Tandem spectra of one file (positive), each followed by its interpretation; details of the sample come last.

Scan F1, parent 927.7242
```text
55.0527 ... 10 [C4H7+]
57.0686 ... 48 [C4H9+]
67.0546 ... 31 [C5H7+]
69.0694 ... 33 [C5H9+]
71.0850 ... 36 [C5H11+]
81.0683 ... 19
83.0854 ... 10 [C6H11+]
93.0695 ... 20 [C7H9+]
95.0845 ... 35 [C7H11+]
107.0846 ... 8 [C8H11+]
109.1005 ... 16 [C8H13+]
123.1149 ... 10
335.2166 ... 100 [C18H32NaO4+]
336.2206 ... 16
629.4722 ... 10
630.4836 ... 11
671.4755 ... 17
672.4767 ... 8
```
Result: Tentative composition C55H100NaO9+. Retention time: 3.3 min.

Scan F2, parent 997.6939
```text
55.0543 ... 10 [C4H7+]
57.0337 ... 8 [C3H5O+]
57.0685 ... 13 [C4H9+]
67.0533 ... 12 [C5H7+]
69.0703 ... 10 [C5H9+]
79.0529 ... 9
81.0695 ... 13 [C6H9+]
83.0840 ... 8 [C6H11+]
93.0687 ... 9
96.0860 ... 7
99.0782 ... 13
109.1018 ... 13 [C8H13+]
335.2181 ... 83
336.2167 ... 21
375.2439 ... 9
685.4618 ... 100
686.4630 ... 62
997.6840 ... 9 [precursor]
```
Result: Tentative composition C57H98NaO12+. Retention time: 3.3 min.

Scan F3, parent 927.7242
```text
55.0533 ... 23 [C4H7+]
57.0702 ... 48 [C4H9+]
67.0545 ... 16 [C5H7+]
69.0681 ... 47 [C5H9+]
71.0850 ... 40 [C5H11+]
81.0686 ... 17
83.0826 ... 20
85.0994 ... 15 [C6H13+]
97.0991 ... 12
109.0991 ... 26
123.1151 ... 12
335.2169 ... 100 [C18H32NaO4+]
336.2149 ... 17
375.2432 ... 12
615.4944 ... 11
629.4677 ... 16 [C37H66NaO6+]
671.4742 ... 17
672.4843 ... 14
```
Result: Tentative composition C55H100NaO9+. Retention time: 3.3 min.

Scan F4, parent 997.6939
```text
55.0530 ... 26 [C4H7+]
67.0530 ... 17
69.0678 ... 17
71.0481 ... 15 [C4H7O+]
79.0528 ... 18
81.0689 ... 29 [C6H9+]
83.0819 ... 17
95.0813 ... 15
105.0695 ... 18 [C8H9+]
335.2174 ... 100
349.1945 ... 39
375.2455 ... 25 [C21H36NaO4+]
671.4860 ... 21
685.4666 ... 71
686.4622 ... 59
689.4914 ... 15
699.4346 ... 19 [C37H63O12+]
997.6962 ... 17 [precursor]
```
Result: Ion C57H98NaO12+, likely [M+Na]+ of C57H98O12; structure open. Estimated probability 0.72. Retention time: 3.3 min.

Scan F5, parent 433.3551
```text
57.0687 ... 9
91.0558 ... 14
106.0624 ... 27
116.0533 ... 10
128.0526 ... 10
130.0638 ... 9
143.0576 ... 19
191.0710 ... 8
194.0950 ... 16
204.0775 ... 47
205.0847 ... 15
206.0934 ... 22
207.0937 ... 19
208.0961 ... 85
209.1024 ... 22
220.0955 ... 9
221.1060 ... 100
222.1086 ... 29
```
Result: Low-mass fragments fit 57.0687 C4H9+. Retention time: 3.3 min.

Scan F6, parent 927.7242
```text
55.0541 ... 31 [C4H7+]
56.0568 ... 11
57.0686 ... 29 [C4H9+]
67.0522 ... 10
69.0687 ... 20 [C5H9+]
71.0845 ... 33 [C5H11+]
79.0527 ... 16
81.0680 ... 22
83.0839 ... 8 [C6H11+]
85.1001 ... 14 [C6H13+]
93.0683 ... 14
95.0844 ... 19
121.0993 ... 14
335.2163 ... 100 [C18H32NaO4+]
336.2258 ... 21
629.4709 ... 18
671.4852 ... 22 [C39H68NaO7+]
672.4757 ... 12
```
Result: Tentative composition C55H100NaO9+. Retention time: 3.3 min.

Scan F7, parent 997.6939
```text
55.0530 ... 43 [C4H7+]
67.0531 ... 25
81.0676 ... 68
83.0466 ... 23 [C3H8NaO+]
85.0996 ... 26 [C6H13+]
93.0681 ... 24
95.0844 ... 45
139.1074 ... 39 [C7H16NaO+]
335.2140 ... 100
336.2193 ... 35
349.2003 ... 83
671.4776 ... 75
685.4611 ... 62
686.4591 ... 47
699.4426 ... 40
700.4412 ... 38
703.4659 ... 24 [C37H67O12+]
997.6877 ... 34 [precursor]
```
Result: Tentative composition C57H98NaO12+. This scan alone may not settle the call. Estimated probability 0.71. Retention time: 3.3 min.

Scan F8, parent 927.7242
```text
55.0532 ... 15 [C4H7+]
57.0698 ... 36 [C4H9+]
67.0527 ... 21
69.0678 ... 30
71.0469 ... 13
71.0855 ... 52 [C5H11+]
81.0687 ... 30
83.0851 ... 14 [C6H11+]
93.0690 ... 11 [C7H9+]
95.0859 ... 28 [C7H11+]
109.1000 ... 13
123.1146 ... 9
305.2060 ... 11 [C17H30NaO3+]
335.2194 ... 100
336.2188 ... 19
629.4686 ... 20 [C37H66NaO6+]
671.4678 ... 26
671.4876 ... 21 [C39H68NaO7+]
```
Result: Tentative composition C55H100NaO9+. Retention time: 3.3 min.

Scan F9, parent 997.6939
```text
55.0526 ... 8 [C4H7+]
57.0314 ... 7
67.0531 ... 19
69.0702 ... 20 [C5H9+]
79.0527 ... 14
81.0691 ... 9 [C6H9+]
93.0695 ... 12 [C7H9+]
95.0856 ... 10 [C7H11+]
105.0673 ... 7
109.0976 ... 6
147.1147 ... 6
335.2170 ... 100 [C18H32NaO4+]
336.2200 ... 22
375.2472 ... 10 [C21H36NaO4+]
685.4611 ... 99
686.4626 ... 36
687.4655 ... 20
997.6851 ... 13 [precursor]
```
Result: Tentative composition C57H98NaO12+. Retention time: 3.3 min.

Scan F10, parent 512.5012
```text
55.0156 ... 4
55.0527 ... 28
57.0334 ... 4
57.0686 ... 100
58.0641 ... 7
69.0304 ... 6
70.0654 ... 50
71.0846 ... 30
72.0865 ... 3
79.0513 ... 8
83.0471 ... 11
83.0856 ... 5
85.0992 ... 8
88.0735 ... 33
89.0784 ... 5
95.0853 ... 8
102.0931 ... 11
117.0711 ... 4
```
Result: Low-mass fragments fit 83.0856 C6H11+, 71.0846 C5H11+, 70.0654 C4H8N+, 58.0641 C3H8N+, 57.0686 C4H9+, 55.0527 C4H7+. Retention time: 3.2 min.

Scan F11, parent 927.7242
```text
55.0541 ... 22 [C4H7+]
57.0703 ... 27 [C4H9+]
67.0523 ... 23
69.0690 ... 29 [C5H9+]
71.0849 ... 40 [C5H11+]
81.0688 ... 17
83.0853 ... 14 [C6H11+]
93.0684 ... 19
95.0828 ... 25
105.0722 ... 12
109.0987 ... 31
139.1069 ... 15
305.2028 ... 14
335.2173 ... 100
336.2185 ... 27
629.4679 ... 25 [C37H66NaO6+]
671.4728 ... 19
672.4846 ... 18
```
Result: Tentative composition C55H100NaO9+. Retention time: 3.2 min.

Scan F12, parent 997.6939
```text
67.0530 ... 10
69.0322 ... 5
69.0689 ... 13 [C5H9+]
71.0854 ... 9 [C5H11+]
79.0510 ... 5
81.0690 ... 20 [C6H9+]
83.0833 ... 9
93.0687 ... 10
95.0832 ... 11
137.1275 ... 5
147.1115 ... 6
335.2191 ... 70
336.2201 ... 33
375.2468 ... 11 [C21H36NaO4+]
685.4631 ... 100
686.4636 ... 56
687.4628 ... 24
997.6884 ... 14 [precursor]
```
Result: Tentative composition C57H98NaO12+. Retention time: 3.2 min.

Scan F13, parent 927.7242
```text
55.0540 ... 40 [C4H7+]
57.0684 ... 26 [C4H9+]
67.0550 ... 21 [C5H7+]
69.0701 ... 43 [C5H9+]
71.0844 ... 37 [C5H11+]
79.0537 ... 23 [C6H7+]
81.0681 ... 25
85.0991 ... 21
93.0668 ... 15
95.0456 ... 14 [C4H8NaO+]
95.0845 ... 48 [C7H11+]
109.1002 ... 35 [C8H13+]
121.1022 ... 17 [C9H13+]
335.2162 ... 100 [C18H32NaO4+]
336.2241 ... 21
615.4953 ... 17
629.4650 ... 17 [C35H65O9+]
671.4784 ... 26 [C39H68NaO7+]
```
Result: Tentative composition C55H100NaO9+. Retention time: 3.3 min.

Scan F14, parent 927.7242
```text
57.0310 ... 19
57.0690 ... 100 [C4H9+]
67.0529 ... 49
69.0703 ... 65 [C5H9+]
71.0854 ... 61 [C5H11+]
81.0702 ... 52 [C6H9+]
83.0842 ... 31 [C6H11+]
93.0695 ... 20 [C7H9+]
95.0857 ... 72 [C7H11+]
109.0993 ... 32
121.1004 ... 19 [C9H13+]
137.1320 ... 24 [C10H17+]
173.1618 ... 20
335.2161 ... 93 [C18H32NaO4+]
336.2161 ... 24
629.4697 ... 37
671.4813 ... 45 [C39H68NaO7+]
672.4796 ... 22
```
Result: Tentative composition C55H100NaO9+. Retention time: 3.3 min.

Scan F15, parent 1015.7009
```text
67.0533 ... 26 [C5H7+]
69.0694 ... 23 [C5H9+]
79.0550 ... 16 [C6H7+]
81.0681 ... 17
95.0866 ... 29 [C7H11+]
111.0810 ... 12 [C7H11O+]
121.1009 ... 22 [C9H13+]
147.1177 ... 15 [C11H15+]
335.2162 ... 30 [C18H32NaO4+]
353.2251 ... 75
354.2256 ... 18
685.4508 ... 26
689.4817 ... 15
703.4672 ... 100
704.4680 ... 56
705.4733 ... 13
705.5175 ... 13 [C38H73O11+]
1015.6938 ... 48 [precursor]
```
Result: Tentative composition C57H100NaO13+. Estimated probability 0.52. Retention time: 3.2 min.

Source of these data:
Source: Antarctic bacteria
Instrument: Agilent QTOF
Medium: ES
Title: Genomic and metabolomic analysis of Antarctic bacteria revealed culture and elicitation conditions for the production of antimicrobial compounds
Tags: Metabolome, Antarctic, Bacteria
